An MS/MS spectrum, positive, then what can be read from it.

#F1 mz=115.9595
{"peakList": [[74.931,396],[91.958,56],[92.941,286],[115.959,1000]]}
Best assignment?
Reads as inorganic or metal-containing ion. Confidence 0.80. tR 7.4 min.

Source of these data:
Organism or sample type: Homo sapiens
Instrument: maXis
Sample: material: urine; clinical group: healthy
Dataset: DrugMetabolism
Accession: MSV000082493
